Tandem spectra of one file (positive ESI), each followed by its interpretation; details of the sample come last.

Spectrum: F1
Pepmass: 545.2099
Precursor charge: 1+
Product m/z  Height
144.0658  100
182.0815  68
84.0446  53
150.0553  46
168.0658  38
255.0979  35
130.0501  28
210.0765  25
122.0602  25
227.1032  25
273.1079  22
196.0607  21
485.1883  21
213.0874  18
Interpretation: Small ions: 168.0658 C8H10NO3+, 144.0658 C6H10NO3+, 130.0501 C5H8NO3+, 122.0602 C7H8NO+, 84.0446 C4H6NO+. Formula: undetermined. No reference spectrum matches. Observed at 2.6 min.

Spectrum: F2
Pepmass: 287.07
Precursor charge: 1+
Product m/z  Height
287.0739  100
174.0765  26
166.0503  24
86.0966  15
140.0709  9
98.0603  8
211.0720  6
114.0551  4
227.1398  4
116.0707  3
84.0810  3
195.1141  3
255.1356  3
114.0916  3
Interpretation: Small ions: 174.0765 C7H12NO4+, 140.0709 C7H10NO2+, 114.0551 C5H8NO2+, 98.0603 C5H8NO+, 86.0966 C5H12N+. Formula: undetermined. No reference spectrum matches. Observed at 2.6 min.

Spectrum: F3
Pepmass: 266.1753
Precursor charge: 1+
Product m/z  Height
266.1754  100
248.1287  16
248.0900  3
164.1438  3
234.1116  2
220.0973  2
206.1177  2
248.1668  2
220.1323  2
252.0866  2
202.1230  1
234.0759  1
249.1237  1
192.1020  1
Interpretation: Small ions: 164.1438 C11H18N+. Formula: undetermined. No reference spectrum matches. Observed at 2.7 min.

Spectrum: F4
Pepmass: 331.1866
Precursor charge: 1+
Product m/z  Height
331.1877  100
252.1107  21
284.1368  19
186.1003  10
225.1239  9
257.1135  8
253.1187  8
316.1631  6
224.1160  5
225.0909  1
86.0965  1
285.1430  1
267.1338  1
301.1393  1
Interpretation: Small ions: 86.0965 C5H12N+. Formula: undetermined. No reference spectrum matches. Observed at 2.7 min.

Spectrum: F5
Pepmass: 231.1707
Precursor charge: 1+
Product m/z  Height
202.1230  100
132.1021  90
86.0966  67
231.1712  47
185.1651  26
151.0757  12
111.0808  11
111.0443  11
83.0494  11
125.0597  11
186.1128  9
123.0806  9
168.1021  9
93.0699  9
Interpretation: Small ions: 132.1021 C6H14NO2+, 123.0806 C8H11O+, 111.0808 C7H11O+, 86.0966 C5H12N+, 83.0494 C5H7O+. Formula: undetermined. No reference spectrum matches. Observed at 2.7 min.

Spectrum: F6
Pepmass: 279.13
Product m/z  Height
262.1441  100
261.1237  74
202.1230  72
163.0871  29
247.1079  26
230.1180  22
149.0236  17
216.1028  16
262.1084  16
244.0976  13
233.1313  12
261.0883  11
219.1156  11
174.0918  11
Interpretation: Formula: undetermined. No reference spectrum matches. Observed at 2.7 min.

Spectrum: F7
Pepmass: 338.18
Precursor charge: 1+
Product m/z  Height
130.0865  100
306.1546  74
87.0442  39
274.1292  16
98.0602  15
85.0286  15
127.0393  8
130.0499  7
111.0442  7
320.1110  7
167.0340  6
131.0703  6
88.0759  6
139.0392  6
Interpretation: Small ions: 130.0865 C6H12NO2+, 127.0393 C6H7O3+, 98.0602 C5H8NO+, 87.0442 C4H7O2+, 85.0286 C4H5O2+. Formula: undetermined. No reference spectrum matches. Observed at 2.7 min.

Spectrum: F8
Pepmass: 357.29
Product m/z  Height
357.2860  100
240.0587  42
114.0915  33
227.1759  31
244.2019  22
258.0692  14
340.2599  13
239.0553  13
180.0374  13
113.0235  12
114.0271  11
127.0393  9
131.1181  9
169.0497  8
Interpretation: Small ions: 131.1181 C6H15N2O+, 127.0393 C6H7O3+, 114.0915 C6H12NO+, 113.0235 C5H5O3+. Formula: undetermined. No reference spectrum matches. Observed at 2.7 min.

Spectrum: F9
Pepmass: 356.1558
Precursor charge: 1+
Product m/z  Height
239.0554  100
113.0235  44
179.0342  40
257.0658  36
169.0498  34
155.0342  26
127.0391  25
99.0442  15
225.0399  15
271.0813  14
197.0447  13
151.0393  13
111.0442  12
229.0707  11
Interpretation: Small ions: 155.0342 C7H7O4+, 127.0391 C6H7O3+, 113.0235 C5H5O3+, 111.0442 C6H7O2+, 99.0442 C5H7O2+. Formula: undetermined. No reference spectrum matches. Observed at 2.7 min.

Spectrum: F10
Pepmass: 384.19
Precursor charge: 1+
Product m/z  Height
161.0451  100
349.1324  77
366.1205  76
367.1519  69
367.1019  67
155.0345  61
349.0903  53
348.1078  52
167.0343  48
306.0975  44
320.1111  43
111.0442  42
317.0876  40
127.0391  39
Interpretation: Small ions: 161.0451 C6H9O5+, 155.0345 C7H7O4+, 127.0391 C6H7O3+, 111.0442 C6H7O2+. Formula: undetermined. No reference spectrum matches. Observed at 2.7 min.

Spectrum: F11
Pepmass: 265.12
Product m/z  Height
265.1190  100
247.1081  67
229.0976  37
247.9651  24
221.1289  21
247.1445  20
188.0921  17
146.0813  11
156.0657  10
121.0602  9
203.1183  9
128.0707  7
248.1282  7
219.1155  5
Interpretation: Small ions: 156.0657 C7H10NO3+, 146.0813 C6H12NO3+, 128.0707 C6H10NO2+. Formula: undetermined. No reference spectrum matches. Observed at 2.8 min.

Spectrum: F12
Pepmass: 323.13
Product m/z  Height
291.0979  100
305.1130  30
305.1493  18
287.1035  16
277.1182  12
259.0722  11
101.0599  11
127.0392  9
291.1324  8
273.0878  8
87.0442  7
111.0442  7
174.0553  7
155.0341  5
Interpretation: Small ions: 155.0341 C7H7O4+, 127.0392 C6H7O3+, 111.0442 C6H7O2+, 101.0599 C5H9O2+, 87.0442 C4H7O2+. Formula: undetermined. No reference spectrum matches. Observed at 2.8 min.

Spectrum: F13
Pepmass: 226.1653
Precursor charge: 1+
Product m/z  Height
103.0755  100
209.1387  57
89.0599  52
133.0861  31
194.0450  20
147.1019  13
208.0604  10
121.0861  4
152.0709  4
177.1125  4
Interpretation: Formula: undetermined. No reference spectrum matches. Observed at 2.8 min.

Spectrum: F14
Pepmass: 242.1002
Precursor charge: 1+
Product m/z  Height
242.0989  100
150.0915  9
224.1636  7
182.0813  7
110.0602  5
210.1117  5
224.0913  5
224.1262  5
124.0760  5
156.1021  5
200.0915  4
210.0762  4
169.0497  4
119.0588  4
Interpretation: Small ions: 156.1021 C8H14NO2+. Formula: undetermined. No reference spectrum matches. Observed at 2.8 min.

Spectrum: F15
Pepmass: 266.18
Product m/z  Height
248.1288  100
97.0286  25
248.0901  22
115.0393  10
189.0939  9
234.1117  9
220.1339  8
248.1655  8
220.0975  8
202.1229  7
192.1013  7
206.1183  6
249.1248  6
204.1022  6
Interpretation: Formula: undetermined. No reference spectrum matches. Observed at 2.8 min.

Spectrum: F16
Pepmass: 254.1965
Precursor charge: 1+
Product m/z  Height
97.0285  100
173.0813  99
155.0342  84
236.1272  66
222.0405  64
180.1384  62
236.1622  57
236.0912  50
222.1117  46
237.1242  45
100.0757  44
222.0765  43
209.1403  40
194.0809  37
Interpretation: Formula: undetermined. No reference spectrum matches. Observed at 2.8 min.

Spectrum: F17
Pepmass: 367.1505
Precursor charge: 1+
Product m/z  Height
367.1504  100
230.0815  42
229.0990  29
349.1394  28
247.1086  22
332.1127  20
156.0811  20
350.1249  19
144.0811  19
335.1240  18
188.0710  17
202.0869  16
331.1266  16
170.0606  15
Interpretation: Small ions: 156.0811 C11H10N+, 144.0811 C10H10N+. Formula: undetermined. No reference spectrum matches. Observed at 2.8 min.

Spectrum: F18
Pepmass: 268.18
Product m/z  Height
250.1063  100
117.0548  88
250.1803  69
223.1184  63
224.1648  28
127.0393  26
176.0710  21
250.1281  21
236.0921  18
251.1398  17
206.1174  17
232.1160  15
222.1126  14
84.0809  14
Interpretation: Small ions: 84.0809 C5H10N+. Formula: undetermined. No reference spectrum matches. Observed at 2.8 min.

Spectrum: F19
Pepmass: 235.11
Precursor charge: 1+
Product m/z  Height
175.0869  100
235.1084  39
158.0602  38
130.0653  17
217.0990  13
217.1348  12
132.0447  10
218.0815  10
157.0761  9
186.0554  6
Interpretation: Small ions: 157.0761 C10H9N2+. Formula: undetermined. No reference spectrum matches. Observed at 2.8 min.

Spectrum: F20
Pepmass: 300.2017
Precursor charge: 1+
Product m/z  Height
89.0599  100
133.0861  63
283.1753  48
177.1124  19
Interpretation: Small ions: 89.0599 C4H9O2+. Formula: undetermined. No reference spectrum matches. Observed at 2.8 min.

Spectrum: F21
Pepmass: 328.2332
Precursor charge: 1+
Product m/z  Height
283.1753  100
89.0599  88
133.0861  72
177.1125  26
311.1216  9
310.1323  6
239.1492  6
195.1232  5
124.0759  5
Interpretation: Small ions: 124.0759 C7H10NO+, 89.0599 C4H9O2+. Formula: undetermined. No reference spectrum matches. Observed at 2.8 min.

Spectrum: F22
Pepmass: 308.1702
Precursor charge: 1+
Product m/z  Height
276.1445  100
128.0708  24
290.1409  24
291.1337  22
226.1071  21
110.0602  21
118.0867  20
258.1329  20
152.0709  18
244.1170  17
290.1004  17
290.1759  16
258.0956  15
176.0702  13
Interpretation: Small ions: 128.0708 C6H10NO2+, 118.0867 C5H12NO2+. Formula: undetermined. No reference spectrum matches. Observed at 2.8 min.

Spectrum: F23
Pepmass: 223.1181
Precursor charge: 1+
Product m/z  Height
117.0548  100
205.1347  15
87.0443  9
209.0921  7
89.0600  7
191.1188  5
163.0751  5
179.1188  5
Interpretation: Small ions: 117.0548 C5H9O3+, 89.0600 C4H9O2+, 87.0443 C4H7O2+. Formula: undetermined. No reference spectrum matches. Observed at 2.9 min.

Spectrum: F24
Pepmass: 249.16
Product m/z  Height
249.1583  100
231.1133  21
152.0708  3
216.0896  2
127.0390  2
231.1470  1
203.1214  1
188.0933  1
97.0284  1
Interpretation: Small ions: 152.0708 C8H10NO2+, 97.0284 C5H5O2+. Formula: undetermined. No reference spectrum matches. Observed at 2.9 min.

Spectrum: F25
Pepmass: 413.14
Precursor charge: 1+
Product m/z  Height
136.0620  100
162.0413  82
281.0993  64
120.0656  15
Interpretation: Small ions: 162.0413 C6H4N5O+, 136.0620 C5H6N5+, 120.0656 C4H10NO3+. Formula: undetermined. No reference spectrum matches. Observed at 2.9 min.

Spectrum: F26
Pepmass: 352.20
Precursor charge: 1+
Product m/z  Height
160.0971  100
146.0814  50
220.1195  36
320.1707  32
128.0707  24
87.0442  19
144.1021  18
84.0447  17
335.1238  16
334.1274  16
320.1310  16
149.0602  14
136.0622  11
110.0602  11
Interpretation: Small ions: 160.0971 C7H14NO3+, 146.0814 C6H12NO3+, 144.1021 C7H14NO2+, 128.0707 C6H10NO2+, 87.0442 C4H7O2+. Formula: undetermined. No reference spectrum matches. Observed at 2.9 min.

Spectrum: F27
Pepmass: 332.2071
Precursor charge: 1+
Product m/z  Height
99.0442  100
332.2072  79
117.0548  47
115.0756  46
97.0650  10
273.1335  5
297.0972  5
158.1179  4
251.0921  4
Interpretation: Small ions: 117.0548 C5H9O3+, 115.0756 C6H11O2+, 99.0442 C5H7O2+, 97.0650 C6H9O+. Formula: undetermined. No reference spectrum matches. Observed at 2.9 min.

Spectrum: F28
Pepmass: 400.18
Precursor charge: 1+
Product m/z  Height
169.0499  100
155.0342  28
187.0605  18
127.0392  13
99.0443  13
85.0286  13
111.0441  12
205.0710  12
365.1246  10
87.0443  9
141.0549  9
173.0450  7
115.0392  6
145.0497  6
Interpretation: Small ions: 169.0499 C8H9O4+, 155.0342 C7H7O4+, 127.0392 C6H7O3+, 99.0443 C5H7O2+, 85.0286 C4H5O2+. Formula: undetermined. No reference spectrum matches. Observed at 2.9 min.

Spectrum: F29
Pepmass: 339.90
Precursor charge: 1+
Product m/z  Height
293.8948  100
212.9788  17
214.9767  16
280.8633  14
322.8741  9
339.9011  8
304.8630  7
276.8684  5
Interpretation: Likely inorganic or metal-containing ion. Confidence 0.80. Observed at 2.9 min.

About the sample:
Source given for the study: environmental samples
Mass spectrometer: Q Exactive
Sample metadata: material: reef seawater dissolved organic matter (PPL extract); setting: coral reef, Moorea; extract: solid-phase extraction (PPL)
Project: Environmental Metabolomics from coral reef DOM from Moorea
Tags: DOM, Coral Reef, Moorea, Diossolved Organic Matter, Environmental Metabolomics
